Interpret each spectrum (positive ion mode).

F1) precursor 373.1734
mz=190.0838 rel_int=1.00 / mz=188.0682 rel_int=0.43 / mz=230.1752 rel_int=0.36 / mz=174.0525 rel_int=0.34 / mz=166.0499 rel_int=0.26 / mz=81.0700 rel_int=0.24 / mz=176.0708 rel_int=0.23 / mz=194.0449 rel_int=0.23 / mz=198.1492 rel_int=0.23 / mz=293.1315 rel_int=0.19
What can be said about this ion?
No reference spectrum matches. No formula scored well. Fragments with one fitting formula: 81.0700 C6H9+. RT 3.6 min.

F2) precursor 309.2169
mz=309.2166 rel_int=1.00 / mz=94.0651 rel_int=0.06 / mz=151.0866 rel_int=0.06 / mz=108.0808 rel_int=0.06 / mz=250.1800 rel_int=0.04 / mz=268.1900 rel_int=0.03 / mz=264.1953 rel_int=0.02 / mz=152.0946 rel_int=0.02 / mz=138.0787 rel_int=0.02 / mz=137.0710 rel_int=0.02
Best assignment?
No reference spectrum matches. Ranked ion formulas (unconfirmed): C17H29N2O3+ (92% of fragment height). Top candidate: [M+H]+ of C17H28N2O3. Under C17H29N2O3+: peaks explained: 268.1900 C15H26NO3+, 264.1953 C16H26NO2+, 250.1800 C15H24NO2+, 151.0866 C8H11N2O+, 137.0710 C7H9N2O+, 108.0808 C7H10N+, 94.0651 C6H8N+. Mass differences fit CH3NO to 264.1953. RT 3.5 min.

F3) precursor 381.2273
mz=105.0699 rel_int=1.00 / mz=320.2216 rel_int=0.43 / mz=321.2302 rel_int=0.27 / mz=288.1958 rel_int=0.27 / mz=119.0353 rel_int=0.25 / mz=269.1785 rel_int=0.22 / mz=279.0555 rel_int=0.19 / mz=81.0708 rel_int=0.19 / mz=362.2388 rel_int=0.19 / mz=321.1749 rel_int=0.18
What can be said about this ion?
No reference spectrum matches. No formula scored well. Fragments with one fitting formula: 105.0699 C8H9+, 81.0708 C6H9+. RT 3.5 min.

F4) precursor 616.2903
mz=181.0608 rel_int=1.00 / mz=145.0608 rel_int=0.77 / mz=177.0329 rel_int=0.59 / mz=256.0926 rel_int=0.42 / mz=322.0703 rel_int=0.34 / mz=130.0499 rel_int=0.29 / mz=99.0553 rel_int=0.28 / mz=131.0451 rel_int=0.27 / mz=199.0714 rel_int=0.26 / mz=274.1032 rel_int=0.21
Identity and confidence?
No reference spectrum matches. No formula scored well. Fragments with one fitting formula: 145.0608 C5H9N2O3+, 130.0499 C5H8NO3+, 99.0553 C4H7N2O+. RT 3.6 min.

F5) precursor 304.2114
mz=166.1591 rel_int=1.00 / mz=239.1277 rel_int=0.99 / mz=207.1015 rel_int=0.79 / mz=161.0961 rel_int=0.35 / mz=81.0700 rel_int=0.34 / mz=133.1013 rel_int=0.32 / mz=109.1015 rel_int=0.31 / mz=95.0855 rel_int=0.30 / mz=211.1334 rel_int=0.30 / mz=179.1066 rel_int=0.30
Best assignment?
Tentative composition C15H30NO5+. This ion alone may not settle the call. RT 3.6 min.
Fragment ions: 81.0700 C6H9+; 95.0855 C7H11+; 109.1015 C8H13+; 161.0961 C11H13O+; 166.1591 C11H20N+; 211.1334 C12H19O3+ (C3H11NO2 lost)

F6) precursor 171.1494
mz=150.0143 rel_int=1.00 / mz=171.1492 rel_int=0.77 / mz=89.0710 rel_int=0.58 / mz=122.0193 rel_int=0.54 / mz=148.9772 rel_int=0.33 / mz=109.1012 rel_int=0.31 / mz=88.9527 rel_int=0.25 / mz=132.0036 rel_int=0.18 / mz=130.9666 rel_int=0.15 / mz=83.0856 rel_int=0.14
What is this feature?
Tentative composition C9H19N2O+. This spectrum alone may not be enough to confirm it. Much of the strong signal is not assigned to this ion. RT 3.6 min.

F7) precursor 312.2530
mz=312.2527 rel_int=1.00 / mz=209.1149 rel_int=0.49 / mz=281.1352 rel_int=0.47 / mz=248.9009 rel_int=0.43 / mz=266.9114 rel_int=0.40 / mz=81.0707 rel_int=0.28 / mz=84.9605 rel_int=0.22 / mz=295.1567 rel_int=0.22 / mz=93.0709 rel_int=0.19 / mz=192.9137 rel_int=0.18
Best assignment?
Tentative composition C18H34NO3+. A better scan would help confirm this. RT 3.5 min.

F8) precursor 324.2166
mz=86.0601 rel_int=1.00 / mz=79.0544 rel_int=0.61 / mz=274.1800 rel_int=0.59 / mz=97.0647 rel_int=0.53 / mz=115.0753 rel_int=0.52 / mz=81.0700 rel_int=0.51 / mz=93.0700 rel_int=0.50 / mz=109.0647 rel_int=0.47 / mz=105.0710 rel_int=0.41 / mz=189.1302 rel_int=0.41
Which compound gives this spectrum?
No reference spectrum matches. Ranked ion formulas (unconfirmed): C18H30NO4+ (86% of fragment height). Under C18H30NO4+: fragments: 274.1800 C17H24NO2+, 115.0753 C6H11O2+, 109.0647 C7H9O+, 97.0647 C6H9O+, 93.0700 C7H9+, 86.0601 C4H8NO+, 81.0700 C6H9+, 79.0544 C6H7+. RT 3.5 min.

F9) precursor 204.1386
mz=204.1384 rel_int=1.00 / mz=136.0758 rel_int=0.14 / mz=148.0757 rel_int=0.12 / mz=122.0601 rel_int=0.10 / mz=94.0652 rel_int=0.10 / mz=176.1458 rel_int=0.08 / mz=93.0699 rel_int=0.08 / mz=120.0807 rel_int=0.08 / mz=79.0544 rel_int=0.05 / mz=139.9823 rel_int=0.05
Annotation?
Tentative composition C13H18NO+. This ion alone may not settle the call. RT 3.5 min.
Fragment ions: 79.0544 C6H7+; 93.0699 C7H9+; 94.0652 C6H8N+; 120.0807 C8H10N+ (C5H8O lost); 122.0601 C7H8NO+ (C6H10 lost); 136.0758 C8H10NO+ (C5H8 lost); 148.0757 C9H10NO+ (C4H8 lost); 204.1384 C13H18NO+ precursor

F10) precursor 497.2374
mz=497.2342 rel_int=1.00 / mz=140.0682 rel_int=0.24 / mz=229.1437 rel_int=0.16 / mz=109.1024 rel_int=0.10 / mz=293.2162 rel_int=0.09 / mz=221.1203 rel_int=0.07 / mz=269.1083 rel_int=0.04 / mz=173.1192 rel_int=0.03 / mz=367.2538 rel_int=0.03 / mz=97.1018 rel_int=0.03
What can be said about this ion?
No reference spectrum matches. No formula scored well. Fragments with one fitting formula: 97.1018 C7H13+. RT 3.5 min.

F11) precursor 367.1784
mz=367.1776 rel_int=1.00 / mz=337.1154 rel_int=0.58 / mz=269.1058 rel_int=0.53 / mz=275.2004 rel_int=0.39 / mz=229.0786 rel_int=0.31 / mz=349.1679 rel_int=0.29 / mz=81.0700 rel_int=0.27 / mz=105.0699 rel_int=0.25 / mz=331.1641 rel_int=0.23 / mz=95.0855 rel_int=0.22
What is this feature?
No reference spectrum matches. No formula scored well. Mass differences fit H2O to 349.1679. Fragments with one fitting formula: 105.0699 C8H9+, 95.0855 C7H11+, 81.0700 C6H9+. RT 3.6 min.

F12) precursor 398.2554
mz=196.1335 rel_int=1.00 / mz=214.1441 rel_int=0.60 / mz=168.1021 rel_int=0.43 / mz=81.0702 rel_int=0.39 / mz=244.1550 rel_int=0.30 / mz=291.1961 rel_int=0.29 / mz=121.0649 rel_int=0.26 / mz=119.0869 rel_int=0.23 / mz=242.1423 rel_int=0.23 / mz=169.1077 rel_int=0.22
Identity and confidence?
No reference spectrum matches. No formula scored well. Fragments with one fitting formula: 169.1077 C7H13N4O+, 81.0702 C6H9+. RT 3.5 min.

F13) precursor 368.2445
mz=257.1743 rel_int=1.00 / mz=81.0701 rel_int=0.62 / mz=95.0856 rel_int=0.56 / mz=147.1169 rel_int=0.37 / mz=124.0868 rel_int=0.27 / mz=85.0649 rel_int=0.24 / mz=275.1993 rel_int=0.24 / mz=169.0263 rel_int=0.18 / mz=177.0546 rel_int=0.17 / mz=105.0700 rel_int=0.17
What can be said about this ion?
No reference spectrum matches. Ranked ion formulas (unconfirmed): C20H34NO5+ (87% of fragment height). Under C20H34NO5+: fragments: 275.1993 C18H27O2+, 257.1743 C14H25O4+, 177.0546 C10H9O3+, 147.1169 C11H15+, 105.0700 C8H9+, 95.0856 C7H11+, 85.0649 C5H9O+, 81.0701 C6H9+. RT 3.5 min.

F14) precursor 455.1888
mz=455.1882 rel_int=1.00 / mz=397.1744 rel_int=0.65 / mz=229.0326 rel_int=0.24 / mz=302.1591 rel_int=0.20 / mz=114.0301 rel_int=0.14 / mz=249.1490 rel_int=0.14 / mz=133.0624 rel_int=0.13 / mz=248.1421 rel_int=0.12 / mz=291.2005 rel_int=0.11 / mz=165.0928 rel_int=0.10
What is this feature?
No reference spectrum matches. No formula scored well. RT 3.5 min.

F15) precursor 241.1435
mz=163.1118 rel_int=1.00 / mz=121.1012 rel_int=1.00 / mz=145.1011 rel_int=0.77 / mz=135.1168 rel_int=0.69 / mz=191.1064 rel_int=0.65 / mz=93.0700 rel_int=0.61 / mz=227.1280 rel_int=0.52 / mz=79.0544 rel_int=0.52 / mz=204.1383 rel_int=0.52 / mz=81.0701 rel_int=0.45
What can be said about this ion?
C13H21O4+; most likely C13H20O4 as [M+H]+. No structure assigned. A better scan would help confirm this. RT 3.5 min.
Fragment ions: 79.0544 C6H7+; 81.0701 C6H9+; 93.0700 C7H9+; 135.1168 C10H15+; 145.1011 C11H13+ (C2H8O4 lost); 163.1118 C11H15O+ (C2H6O3 lost); 191.1064 C12H15O2+ (CH6O2 lost); 227.1280 C12H19O4+ (CH2 lost)

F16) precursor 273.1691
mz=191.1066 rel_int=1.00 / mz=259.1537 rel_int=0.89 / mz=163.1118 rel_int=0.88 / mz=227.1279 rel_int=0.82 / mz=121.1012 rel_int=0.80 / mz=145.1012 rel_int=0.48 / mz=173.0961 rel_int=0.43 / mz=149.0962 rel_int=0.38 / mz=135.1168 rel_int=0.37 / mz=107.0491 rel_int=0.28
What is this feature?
C14H25O5+; most likely C14H24O5 as [M+H]+. No structure assigned. RT 3.5 min.
Fragment ions: 107.0491 C7H7O+; 135.1168 C10H15+; 145.1012 C11H13+; 149.0962 C10H13O+; 163.1118 C11H15O+; 173.0961 C12H13O+; 191.1066 C12H15O2+ (C2H10O3 lost); 227.1279 C12H19O4+ (C2H6O lost); 259.1537 C13H23O5+ (CH2 lost)

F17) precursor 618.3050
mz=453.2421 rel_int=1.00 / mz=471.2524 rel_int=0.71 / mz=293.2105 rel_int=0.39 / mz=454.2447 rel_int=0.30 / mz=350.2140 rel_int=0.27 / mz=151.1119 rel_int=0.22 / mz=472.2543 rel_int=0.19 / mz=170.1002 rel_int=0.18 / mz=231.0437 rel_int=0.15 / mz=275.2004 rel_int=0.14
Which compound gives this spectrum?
Tentative composition C28H48N3O10S+. A better scan would help confirm this. RT 3.6 min.
Fragment ions: 151.1119 C10H15O+; 170.1002 C9H16NS+; 275.2004 C18H27O2+; 293.2105 C18H29O3+; 350.2140 C20H32NO2S+; 471.2524 C23H39N2O6S+

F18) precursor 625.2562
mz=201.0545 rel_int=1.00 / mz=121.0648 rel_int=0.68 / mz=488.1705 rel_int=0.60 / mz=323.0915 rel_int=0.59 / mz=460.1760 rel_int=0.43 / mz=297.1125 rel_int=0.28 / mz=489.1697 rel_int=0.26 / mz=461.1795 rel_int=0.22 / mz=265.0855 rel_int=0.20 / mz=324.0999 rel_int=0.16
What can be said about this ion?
Tentatively Cannabisin D, COc1cc(C2c3cc(O)c(OC)cc3C=C(C(=O)NCCc3ccc(O)cc3)C2C(=O)NCCc2ccc(O)cc2)ccc1O or a related isomer (C36H36N2O8, [M+H]+). RT 3.5 min.
Fragment ions: 121.0648 C8H9O+; 201.0545 C12H9O3+; 265.0855 C17H13O3+; 297.1125 C18H17O4+; 323.0915 C19H15O5+; 324.0999 C19H16O5+•; 460.1760 C27H26NO6+; 461.1795 C34H23NO+•; 488.1705 C28H26NO7+; 489.1697 C32H25O5+
Ranked candidates for C36H36N2O8 [M+H]+: Cannabisin D, COc1cc(C2c3cc(O)c(OC)cc3C=C(C(=O)NCCc3ccc(O)cc3)C2C(=O)NCCc2ccc(O)cc2)ccc1O: 0.32; COc1cc(C2c3cc(O)c(OC)cc3C(=CC(=O)NCCc3ccc(O)cc3)C2C(=O)NCCc2ccc(O)cc2)ccc1O: 0.08; Grossamide or its isomer, COc1cc(C2Oc3c(OC)cc(C=CC(=O)NCCc4ccc(O)cc4)cc3C2C(=O)NCCc2ccc(O)cc2)ccc1O: 0.06; Heliotropamide, COc1cc(C=C2C(=O)N(CCc3ccc(O)cc3)C(c3ccc(O)c(OC)c3)C2C(=O)NCCc2ccc(O)cc2)ccc1O: 0.03; COc1cc(C=C(C(=O)NCCc2ccc(O)cc2)C(=Cc2ccc(O)c(OC)c2)C(=O)NCCc2ccc(O)cc2)ccc1O: 0.03; something else: 0.48

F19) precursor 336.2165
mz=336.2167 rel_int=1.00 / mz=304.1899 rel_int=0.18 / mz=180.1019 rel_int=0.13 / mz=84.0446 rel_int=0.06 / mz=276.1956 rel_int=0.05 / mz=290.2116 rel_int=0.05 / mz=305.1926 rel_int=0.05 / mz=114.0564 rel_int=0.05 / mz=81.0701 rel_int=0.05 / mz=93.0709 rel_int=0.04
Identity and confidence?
Tentative composition C19H30NO4+. RT 3.5 min.
Fragment ions: 81.0701 C6H9+; 84.0446 C4H6NO+; 180.1019 C10H14NO2+; 276.1956 C17H26NO2+ (C2H4O2 lost); 290.2116 C18H28NO2+ (CH2O2 lost); 304.1899 C18H26NO3+ (CH4O lost); 336.2167 C19H30NO4+ precursor

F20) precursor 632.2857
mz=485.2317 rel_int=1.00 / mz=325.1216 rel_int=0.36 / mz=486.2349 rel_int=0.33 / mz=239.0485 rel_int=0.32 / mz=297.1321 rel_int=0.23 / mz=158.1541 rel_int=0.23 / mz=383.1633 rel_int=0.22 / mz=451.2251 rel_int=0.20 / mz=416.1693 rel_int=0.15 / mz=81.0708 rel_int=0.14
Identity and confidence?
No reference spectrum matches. No formula scored well. Fragments with one fitting formula: 81.0708 C6H9+. RT 3.5 min.

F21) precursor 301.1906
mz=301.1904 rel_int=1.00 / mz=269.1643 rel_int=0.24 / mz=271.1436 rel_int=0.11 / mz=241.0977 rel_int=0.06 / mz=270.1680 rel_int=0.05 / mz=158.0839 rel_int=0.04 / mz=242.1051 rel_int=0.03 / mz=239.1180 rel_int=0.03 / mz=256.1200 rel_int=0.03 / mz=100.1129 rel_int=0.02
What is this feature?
Tentative composition C18H25N2O2+. RT 3.6 min.
Fragment ions: 100.1129 C6H14N+; 158.0839 C10H10N2+•; 239.1180 C15H15N2O+ (C3H10O lost); 269.1643 C17H21N2O+ (CH4O lost); 271.1436 C16H19N2O2+ (C2H6 lost); 301.1904 C18H25N2O2+ precursor

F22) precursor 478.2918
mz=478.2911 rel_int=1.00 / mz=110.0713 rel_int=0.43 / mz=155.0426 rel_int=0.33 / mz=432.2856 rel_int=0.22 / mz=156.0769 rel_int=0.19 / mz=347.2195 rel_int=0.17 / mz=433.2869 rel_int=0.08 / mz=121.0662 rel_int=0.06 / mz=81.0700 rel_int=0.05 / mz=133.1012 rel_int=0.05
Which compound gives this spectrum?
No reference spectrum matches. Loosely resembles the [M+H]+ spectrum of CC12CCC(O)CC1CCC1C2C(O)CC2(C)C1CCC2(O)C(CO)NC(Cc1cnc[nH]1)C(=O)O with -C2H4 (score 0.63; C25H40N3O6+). No formula scored well. Mass differences fit CH2O2 to 432.2856. Fragments with one fitting formula: 81.0700 C6H9+. RT 3.6 min.

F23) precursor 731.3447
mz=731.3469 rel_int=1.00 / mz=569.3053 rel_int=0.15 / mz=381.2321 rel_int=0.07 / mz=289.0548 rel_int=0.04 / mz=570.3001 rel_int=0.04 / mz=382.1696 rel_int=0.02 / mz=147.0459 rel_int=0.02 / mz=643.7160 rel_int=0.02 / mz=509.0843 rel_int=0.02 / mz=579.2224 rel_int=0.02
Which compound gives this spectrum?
C33H56NaO16+; most likely C33H56O16 as [M+Na]+. No structure assigned. This ion alone may not settle the call. RT 3.6 min.

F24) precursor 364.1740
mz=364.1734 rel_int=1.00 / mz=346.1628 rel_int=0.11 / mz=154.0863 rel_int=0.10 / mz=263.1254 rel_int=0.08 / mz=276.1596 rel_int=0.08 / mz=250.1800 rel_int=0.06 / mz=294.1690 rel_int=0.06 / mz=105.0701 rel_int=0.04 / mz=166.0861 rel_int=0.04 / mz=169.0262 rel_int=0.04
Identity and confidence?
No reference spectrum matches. Ranked ion formulas (unconfirmed): C17H27NNaO6+ (77% of fragment height). Mass differences fit H2O to 346.1628. Fragments with one fitting formula: 105.0701 C8H9+. RT 3.6 min.

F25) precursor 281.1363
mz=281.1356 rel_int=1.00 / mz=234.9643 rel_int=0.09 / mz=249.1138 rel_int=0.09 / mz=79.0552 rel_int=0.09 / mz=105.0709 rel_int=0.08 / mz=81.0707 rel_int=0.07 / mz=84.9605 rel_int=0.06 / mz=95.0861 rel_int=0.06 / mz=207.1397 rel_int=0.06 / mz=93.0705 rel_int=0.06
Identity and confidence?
Composition C13H22NaO5+; not identified further. A better scan would help confirm this. RT 3.5 min.

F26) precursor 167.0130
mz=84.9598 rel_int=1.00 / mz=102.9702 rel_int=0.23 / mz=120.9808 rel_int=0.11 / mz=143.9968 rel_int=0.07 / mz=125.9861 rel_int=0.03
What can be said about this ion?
Reads as inorganic or metal-containing ion. RT 3.5 min.

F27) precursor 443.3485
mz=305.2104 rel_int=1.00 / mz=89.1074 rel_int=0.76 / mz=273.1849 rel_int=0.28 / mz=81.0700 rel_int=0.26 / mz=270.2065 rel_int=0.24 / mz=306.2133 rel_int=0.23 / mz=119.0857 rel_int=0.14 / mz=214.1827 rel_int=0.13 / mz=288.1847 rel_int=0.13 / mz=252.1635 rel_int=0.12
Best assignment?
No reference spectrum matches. No formula scored well. Fragments with one fitting formula: 119.0857 C9H11+, 89.1074 C4H13N2+, 81.0700 C6H9+. RT 3.5 min.

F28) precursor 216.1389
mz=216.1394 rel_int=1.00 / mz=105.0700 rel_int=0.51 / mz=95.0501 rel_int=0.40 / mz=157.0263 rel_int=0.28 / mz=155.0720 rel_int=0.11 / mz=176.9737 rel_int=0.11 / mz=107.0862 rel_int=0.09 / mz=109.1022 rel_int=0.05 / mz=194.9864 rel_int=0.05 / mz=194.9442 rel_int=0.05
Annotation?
Tentative composition C14H18NO+. RT 3.5 min.
Fragment ions: 95.0501 C6H7O+; 105.0700 C8H9+; 107.0862 C8H11+; 109.1022 C8H13+; 216.1394 C14H18NO+ precursor

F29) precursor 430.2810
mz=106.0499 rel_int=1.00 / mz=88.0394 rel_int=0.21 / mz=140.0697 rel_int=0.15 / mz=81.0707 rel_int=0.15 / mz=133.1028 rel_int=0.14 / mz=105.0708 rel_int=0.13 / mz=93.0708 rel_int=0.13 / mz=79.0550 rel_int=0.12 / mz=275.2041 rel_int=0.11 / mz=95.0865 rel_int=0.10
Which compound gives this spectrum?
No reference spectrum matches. No formula scored well. Fragments with one fitting formula: 106.0499 C3H8NO3+, 105.0708 C8H9+, 95.0865 C7H11+, 93.0708 C7H9+, 88.0394 C3H6NO2+, 81.0707 C6H9+, 79.0550 C6H7+. RT 3.6 min.

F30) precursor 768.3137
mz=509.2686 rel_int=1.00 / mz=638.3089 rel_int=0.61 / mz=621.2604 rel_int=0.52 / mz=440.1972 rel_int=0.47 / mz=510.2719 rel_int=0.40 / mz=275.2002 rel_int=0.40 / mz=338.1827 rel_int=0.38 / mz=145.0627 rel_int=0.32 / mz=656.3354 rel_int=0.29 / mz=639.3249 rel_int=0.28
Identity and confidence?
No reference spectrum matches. No formula scored well. RT 3.6 min.

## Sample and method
Sample origin: Zea mays with Bacillus subtilis
Acquired on: Q-Exactive
Preparation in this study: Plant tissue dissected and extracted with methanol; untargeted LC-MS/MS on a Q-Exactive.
Material: corn plant tissue
Treatment: Bacillus subtilis inoculation
Extract: methanol
Study: Corn-Bacillus Interaction V
